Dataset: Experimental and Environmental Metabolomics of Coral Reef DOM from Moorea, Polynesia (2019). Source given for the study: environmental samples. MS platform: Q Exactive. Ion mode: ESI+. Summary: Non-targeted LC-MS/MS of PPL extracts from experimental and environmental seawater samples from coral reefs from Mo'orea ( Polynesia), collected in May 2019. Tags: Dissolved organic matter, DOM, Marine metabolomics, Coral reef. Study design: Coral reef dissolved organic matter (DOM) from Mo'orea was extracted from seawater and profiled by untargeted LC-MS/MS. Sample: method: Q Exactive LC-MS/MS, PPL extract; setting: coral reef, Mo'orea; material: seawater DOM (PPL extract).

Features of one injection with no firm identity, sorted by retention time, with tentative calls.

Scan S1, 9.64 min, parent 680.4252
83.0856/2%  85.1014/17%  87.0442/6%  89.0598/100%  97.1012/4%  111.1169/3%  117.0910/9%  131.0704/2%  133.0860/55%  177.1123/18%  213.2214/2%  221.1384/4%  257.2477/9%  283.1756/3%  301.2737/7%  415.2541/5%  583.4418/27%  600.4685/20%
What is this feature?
[M+NH4]+ of C30H62O13S; a weak lead is CCCCCCCCCCCCOCCOCCOCCOCCOCCOCCOCCOCCOCCOS(=O)(=O)O or something close to it. Likely class: Organic sulfuric acids and derivatives. Confidence 0.54.
Structure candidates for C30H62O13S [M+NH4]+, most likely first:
- CCCCCCCCCCCCOCCOCCOCCOCCOCCOCCOCCOCCOCCOS(=O)(=O)O: 0.54
- not listed: 0.46
Assigned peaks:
- 85.1014 = C6H13+
- 87.0442 = C4H7O2+
- 89.0598 = C4H9O2+
- 117.0910 = C6H13O2+
- 133.0860 = C6H13O3+
- 177.1123 = C8H17O4+
- 257.2477 = C16H33O2+
- 301.2737 = C18H37O3+
- 415.2541 = C18H39O10+
- 583.4418 = C30H63O10+

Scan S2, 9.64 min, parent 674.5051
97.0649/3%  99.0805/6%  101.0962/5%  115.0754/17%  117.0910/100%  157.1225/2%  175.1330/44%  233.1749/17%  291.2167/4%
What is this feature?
Likely PPG (11), CC(O)COC(C)COC(C)COC(C)COC(C)COC(C)COC(C)COC(C)COC(C)COC(C)COC(C)CO (C33H68O12, [M+NH4]+). Likely class: Organooxygen compounds. Confidence 0.71.
Structure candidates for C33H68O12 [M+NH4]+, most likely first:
- PPG (11), CC(O)COC(C)COC(C)COC(C)COC(C)COC(C)COC(C)COC(C)COC(C)COC(C)COC(C)CO: 0.71
- not listed: 0.29
Assigned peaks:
- 99.0805 = C6H11O+
- 101.0962 = C6H13O+
- 115.0754 = C6H11O2+
- 117.0910 = C6H13O2+
- 175.1330 = C9H19O3+
- 233.1749 = C12H25O4+

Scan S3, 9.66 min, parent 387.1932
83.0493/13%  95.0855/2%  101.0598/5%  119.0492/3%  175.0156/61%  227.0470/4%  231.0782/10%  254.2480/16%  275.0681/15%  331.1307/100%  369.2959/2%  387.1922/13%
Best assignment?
Ion C21H27N2O5+, likely [M+H]+ of C21H26N2O5; structure open.

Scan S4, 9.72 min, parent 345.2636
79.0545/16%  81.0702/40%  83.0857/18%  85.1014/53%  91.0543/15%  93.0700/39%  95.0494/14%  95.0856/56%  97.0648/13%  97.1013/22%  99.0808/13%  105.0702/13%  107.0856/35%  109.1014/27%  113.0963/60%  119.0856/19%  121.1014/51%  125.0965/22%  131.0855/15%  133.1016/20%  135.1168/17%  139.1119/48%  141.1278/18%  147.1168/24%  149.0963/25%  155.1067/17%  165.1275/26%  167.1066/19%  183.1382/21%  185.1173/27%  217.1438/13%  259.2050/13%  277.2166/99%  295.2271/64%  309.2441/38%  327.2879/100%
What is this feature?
Composition C19H37O5+; not identified further. Likely class: Fatty Acyls. Confidence 0.98.
Assigned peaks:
- 79.0545 = C6H7+
- 81.0702 = C6H9+
- 83.0857 = C6H11+
- 85.1014 = C6H13+
- 91.0543 = C7H7+
- 93.0700 = C7H9+
- 95.0494 = C6H7O+
- 95.0856 = C7H11+
- 97.0648 = C6H9O+
- 97.1013 = C7H13+
- 99.0808 = C6H11O+
- 105.0702 = C8H9+
- 107.0856 = C8H11+
- 109.1014 = C8H13+
- 113.0963 = C7H13O+
- 119.0856 = C9H11+
- 121.1014 = C9H13+
- 125.0965 = C8H13O+
- 131.0855 = C10H11+
- 133.1016 = C10H13+
- 135.1168 = C10H15+
- 139.1119 = C9H15O+
- 141.1278 = C9H17O+
- 147.1168 = C11H15+
- 149.0963 = C10H13O+
- 155.1067 = C9H15O2+
- 165.1275 = C11H17O+
- 167.1066 = C10H15O2+
- 183.1382 = C11H19O2+
- 185.1173 = C10H17O3+
- 217.1438 = C11H21O4+
- 259.2050 = C18H27O+
- 277.2166 = C18H29O2+
- 295.2271 = C18H31O3+

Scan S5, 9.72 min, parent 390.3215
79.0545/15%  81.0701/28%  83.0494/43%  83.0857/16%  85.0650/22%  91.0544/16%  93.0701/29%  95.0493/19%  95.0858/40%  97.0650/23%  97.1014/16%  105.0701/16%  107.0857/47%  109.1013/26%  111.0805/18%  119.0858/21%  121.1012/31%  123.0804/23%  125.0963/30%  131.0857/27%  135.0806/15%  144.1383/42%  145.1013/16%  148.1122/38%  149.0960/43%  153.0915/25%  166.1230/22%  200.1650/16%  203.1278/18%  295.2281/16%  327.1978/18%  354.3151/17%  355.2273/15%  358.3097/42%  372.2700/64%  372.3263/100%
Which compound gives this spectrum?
Ion formula probably C21H44NO5+. A better scan would help confirm this. Confidence 0.74.
Assigned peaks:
- 79.0545 = C6H7+
- 81.0701 = C6H9+
- 83.0494 = C5H7O+
- 83.0857 = C6H11+
- 85.0650 = C5H9O+
- 91.0544 = C7H7+
- 93.0701 = C7H9+
- 95.0493 = C6H7O+
- 95.0858 = C7H11+
- 97.0650 = C6H9O+
- 97.1014 = C7H13+
- 105.0701 = C8H9+
- 107.0857 = C8H11+
- 109.1013 = C8H13+
- 111.0805 = C7H11O+
- 119.0858 = C9H11+
- 121.1012 = C9H13+
- 123.0804 = C8H11O+
- 125.0963 = C8H13O+
- 131.0857 = C10H11+
- 135.0806 = C9H11O+
- 145.1013 = C11H13+
- 149.0960 = C10H13O+
- 153.0915 = C9H13O2+
- 166.1230 = C10H16NO+
- 200.1650 = C11H22NO2+
- 203.1278 = C10H19O4+
- 295.2281 = C18H31O3+

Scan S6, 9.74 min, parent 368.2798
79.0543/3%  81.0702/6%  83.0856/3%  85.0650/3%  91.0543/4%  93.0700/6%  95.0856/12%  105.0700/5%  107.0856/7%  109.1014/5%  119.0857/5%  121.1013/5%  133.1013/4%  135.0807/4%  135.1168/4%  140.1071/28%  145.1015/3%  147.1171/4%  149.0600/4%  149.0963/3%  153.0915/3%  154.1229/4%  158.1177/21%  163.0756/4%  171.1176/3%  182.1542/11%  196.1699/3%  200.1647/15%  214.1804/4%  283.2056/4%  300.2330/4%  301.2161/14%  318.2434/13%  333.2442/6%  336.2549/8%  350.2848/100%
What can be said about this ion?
Composition C21H38NO4+; not identified further. Confidence 0.97.
Assigned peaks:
- 81.0702 = C6H9+
- 91.0543 = C7H7+
- 93.0700 = C7H9+
- 95.0856 = C7H11+
- 105.0700 = C8H9+
- 107.0856 = C8H11+
- 109.1014 = C8H13+
- 119.0857 = C9H11+
- 121.1013 = C9H13+
- 133.1013 = C10H13+
- 140.1071 = C8H14NO+
- 158.1177 = C8H16NO2+
- 182.1542 = C11H20NO+
- 200.1647 = C11H22NO2+
- 214.1804 = C12H24NO2+
- 301.2161 = C20H29O2+
- 318.2434 = C20H32NO2+

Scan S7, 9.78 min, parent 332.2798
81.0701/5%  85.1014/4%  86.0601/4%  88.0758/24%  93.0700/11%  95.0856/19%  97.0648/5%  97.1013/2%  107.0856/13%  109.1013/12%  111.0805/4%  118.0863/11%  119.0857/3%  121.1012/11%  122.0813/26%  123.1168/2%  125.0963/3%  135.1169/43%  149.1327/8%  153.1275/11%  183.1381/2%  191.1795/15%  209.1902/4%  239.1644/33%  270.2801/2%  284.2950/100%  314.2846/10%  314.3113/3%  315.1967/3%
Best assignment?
Ion formula probably C18H38NO4+. Confidence 0.89.
Assigned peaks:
- 81.0701 = C6H9+
- 93.0700 = C7H9+
- 95.0856 = C7H11+
- 97.0648 = C6H9O+
- 107.0856 = C8H11+
- 109.1013 = C8H13+
- 121.1012 = C9H13+
- 135.1169 = C10H15+
- 149.1327 = C11H17+
- 153.1275 = C10H17O+

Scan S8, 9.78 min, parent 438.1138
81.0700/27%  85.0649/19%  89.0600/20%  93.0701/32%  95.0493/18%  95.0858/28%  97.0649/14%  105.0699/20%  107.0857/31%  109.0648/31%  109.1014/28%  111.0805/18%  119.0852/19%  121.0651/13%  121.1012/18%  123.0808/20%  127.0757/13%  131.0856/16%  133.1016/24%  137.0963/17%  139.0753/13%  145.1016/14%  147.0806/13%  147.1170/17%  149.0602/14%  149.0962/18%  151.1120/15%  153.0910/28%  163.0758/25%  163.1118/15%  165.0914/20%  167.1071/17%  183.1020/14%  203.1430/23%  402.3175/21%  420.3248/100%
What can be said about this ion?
By mass alone: 167.1071 C10H15O2+, 165.0914 C10H13O2+, 163.1118 C11H15O+, 151.1120 C10H15O+, 149.0962 C10H13O+, 147.1170 C11H15+, 145.1016 C11H13+, 137.0963 C9H13O+, 133.1016 C10H13+, 131.0856 C10H11+, 127.0757 C7H11O2+, 123.0808 C8H11O+, 121.1012 C9H13+, 121.0651 C8H9O+, 119.0852 C9H11+, 111.0805 C7H11O+, 109.1014 C8H13+, 109.0648 C7H9O+, 107.0857 C8H11+, 105.0699 C8H9+, 97.0649 C6H9O+, 95.0858 C7H11+, 95.0493 C6H7O+, 93.0701 C7H9+, 89.0600 C4H9O2+, 85.0649 C5H9O+, 81.0700 C6H9+. Often a marker: 89.0600 (polyethylene glycol unit); isomers are possible.

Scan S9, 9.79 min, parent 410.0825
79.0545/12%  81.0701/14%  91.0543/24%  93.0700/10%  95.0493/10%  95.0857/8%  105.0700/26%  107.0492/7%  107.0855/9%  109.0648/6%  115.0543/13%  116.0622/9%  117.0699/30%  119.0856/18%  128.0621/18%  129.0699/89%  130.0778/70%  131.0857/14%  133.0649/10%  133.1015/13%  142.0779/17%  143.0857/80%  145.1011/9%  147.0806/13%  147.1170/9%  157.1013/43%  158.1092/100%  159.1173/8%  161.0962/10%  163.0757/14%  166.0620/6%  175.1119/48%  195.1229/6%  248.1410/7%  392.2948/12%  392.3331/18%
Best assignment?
By mass alone: 159.1173 C12H15+, 157.1013 C12H13+, 147.1170 C11H15+, 145.1011 C11H13+, 143.0857 C11H11+, 133.1015 C10H13+, 131.0857 C10H11+, 129.0699 C10H9+, 119.0856 C9H11+, 117.0699 C9H9+, 115.0543 C9H7+, 109.0648 C7H9O+, 107.0855 C8H11+, 107.0492 C7H7O+, 105.0700 C8H9+, 95.0857 C7H11+, 95.0493 C6H7O+, 93.0700 C7H9+, 91.0543 C7H7+, 81.0701 C6H9+, 79.0545 C6H7+. Often a marker: 91.0543 (benzyl or tropylium); isomers are possible. Candidate ion formulas, none certain: C22H18Cl2N3O+, score 0.32; C12H22NNaO11P+, score 0.11; C19H21ClNO5S+, score 0.09.

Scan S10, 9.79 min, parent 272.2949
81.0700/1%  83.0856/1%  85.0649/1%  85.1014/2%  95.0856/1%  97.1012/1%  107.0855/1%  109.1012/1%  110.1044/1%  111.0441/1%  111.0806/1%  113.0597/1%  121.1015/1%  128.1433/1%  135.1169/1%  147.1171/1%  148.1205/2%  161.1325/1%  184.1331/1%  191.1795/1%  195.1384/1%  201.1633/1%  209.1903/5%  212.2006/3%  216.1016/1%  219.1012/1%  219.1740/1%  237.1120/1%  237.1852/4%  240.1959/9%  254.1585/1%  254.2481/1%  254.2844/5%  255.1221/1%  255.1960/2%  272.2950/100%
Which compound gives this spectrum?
Composition C17H38NO+; not identified further. A better scan would help confirm this.

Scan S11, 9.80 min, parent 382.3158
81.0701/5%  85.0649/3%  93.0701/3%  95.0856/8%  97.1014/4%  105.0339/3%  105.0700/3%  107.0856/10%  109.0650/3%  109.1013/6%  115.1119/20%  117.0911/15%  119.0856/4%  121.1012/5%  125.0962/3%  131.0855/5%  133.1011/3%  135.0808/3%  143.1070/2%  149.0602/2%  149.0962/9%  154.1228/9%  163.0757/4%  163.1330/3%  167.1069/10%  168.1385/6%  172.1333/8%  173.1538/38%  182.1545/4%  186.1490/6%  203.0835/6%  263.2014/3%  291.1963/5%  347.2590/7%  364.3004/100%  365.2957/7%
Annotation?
By mass alone: 173.1538 C10H21O2+, 172.1333 C9H18NO2+, 168.1385 C10H18NO+, 167.1069 C10H15O2+, 154.1228 C9H16NO+, 149.0962 C10H13O+, 121.1012 C9H13+, 117.0911 C6H13O2+, 115.1119 C7H15O+, 109.1013 C8H13+, 107.0856 C8H11+, 95.0856 C7H11+.

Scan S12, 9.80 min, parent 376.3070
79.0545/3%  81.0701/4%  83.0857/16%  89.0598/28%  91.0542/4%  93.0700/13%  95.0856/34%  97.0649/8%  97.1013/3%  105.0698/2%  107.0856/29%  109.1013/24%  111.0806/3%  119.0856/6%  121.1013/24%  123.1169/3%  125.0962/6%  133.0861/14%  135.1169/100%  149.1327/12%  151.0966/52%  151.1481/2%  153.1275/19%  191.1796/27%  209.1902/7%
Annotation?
By mass alone: 153.1275 C10H17O+, 151.0966 C6H15O4+, 149.1327 C11H17+, 135.1169 C10H15+, 133.0861 C6H13O3+, 125.0962 C8H13O+, 121.1013 C9H13+, 119.0856 C9H11+, 109.1013 C8H13+, 107.0856 C8H11+, 97.0649 C6H9O+, 95.0856 C7H11+, 93.0700 C7H9+, 89.0598 C4H9O2+, 83.0857 C6H11+. Often a marker: 89.0598 (polyethylene glycol unit); isomers are possible. Candidate ion formulas, none certain: C20H42NO5+, score 0.30.

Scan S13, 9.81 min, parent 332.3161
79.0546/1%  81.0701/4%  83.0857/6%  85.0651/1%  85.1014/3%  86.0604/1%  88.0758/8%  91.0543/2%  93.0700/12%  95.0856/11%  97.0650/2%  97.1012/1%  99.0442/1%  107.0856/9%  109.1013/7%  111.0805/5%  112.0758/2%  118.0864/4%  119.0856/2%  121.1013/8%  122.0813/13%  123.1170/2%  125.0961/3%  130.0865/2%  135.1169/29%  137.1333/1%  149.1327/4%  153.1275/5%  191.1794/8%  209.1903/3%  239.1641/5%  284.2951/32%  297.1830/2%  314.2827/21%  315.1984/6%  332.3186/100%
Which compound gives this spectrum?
Candidate ion formulas, none certain: C19H42NO3+, score 0.59. Assuming C19H42NO3+: main product ions: 284.2951 C18H38NO+, 153.1275 C10H17O+, 149.1327 C11H17+, 137.1333 C10H17+, 135.1169 C10H15+, 130.0865 C6H12NO2+, 125.0961 C8H13O+, 123.1170 C9H15+, 122.0813 C4H12NO3+, 121.1013 C9H13+, 119.0856 C9H11+, 118.0864 C5H12NO2+, 112.0758 C6H10NO+, 111.0805 C7H11O+, 109.1013 C8H13+, 107.0856 C8H11+, 99.0442 C5H7O2+, 97.1012 C7H13+, 97.0650 C6H9O+, 95.0856 C7H11+, 93.0700 C7H9+, 91.0543 C7H7+, 88.0758 C4H10NO+, 86.0604 C4H8NO+, 85.1014 C6H13+, 83.0857 C6H11+, 81.0701 C6H9+.

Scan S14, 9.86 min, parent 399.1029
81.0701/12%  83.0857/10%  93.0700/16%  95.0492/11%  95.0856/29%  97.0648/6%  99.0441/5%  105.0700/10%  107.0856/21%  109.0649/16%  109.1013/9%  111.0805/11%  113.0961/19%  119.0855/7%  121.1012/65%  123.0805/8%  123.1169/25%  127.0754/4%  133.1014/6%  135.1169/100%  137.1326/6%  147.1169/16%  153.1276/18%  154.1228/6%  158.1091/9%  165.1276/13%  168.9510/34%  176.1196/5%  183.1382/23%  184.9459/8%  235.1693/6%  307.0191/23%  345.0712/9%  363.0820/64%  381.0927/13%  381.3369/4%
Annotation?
Losses from the precursor: H2O to 381.0927, 2 H2O to 363.0820. Candidate ion formulas, none certain: C16H19N2O10+, score 0.68. If right, neutral C16H18N2O10, [M+H]+. Assuming C16H19N2O10+: main product ions: 381.0927 C16H17N2O9+, 363.0820 C16H15N2O8+, 345.0712 C16H13N2O7+, 147.1169 C11H15+, 135.1169 C10H15+, 133.1014 C10H13+, 127.0754 C7H11O2+, 123.1169 C9H15+, 123.0805 C8H11O+, 121.1012 C9H13+, 119.0855 C9H11+, 113.0961 C7H13O+, 111.0805 C7H11O+, 109.1013 C8H13+, 109.0649 C7H9O+, 107.0856 C8H11+, 105.0700 C8H9+, 99.0441 C5H7O2+, 97.0648 C6H9O+, 95.0856 C7H11+, 95.0492 C6H7O+, 93.0700 C7H9+, 83.0857 C6H11+, 81.0701 C6H9+.

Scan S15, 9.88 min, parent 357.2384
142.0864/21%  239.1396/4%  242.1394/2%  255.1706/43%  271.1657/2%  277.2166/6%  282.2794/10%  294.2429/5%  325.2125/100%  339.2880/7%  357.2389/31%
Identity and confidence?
Ion C18H33N2O5+, likely [M+H]+ of C18H32N2O5; structure open. Confidence 0.71.
Assigned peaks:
- 142.0864 = C7H12NO2+
- 255.1706 = C13H23N2O3+
- 325.2125 = C17H29N2O4+
- 357.2389 = precursor
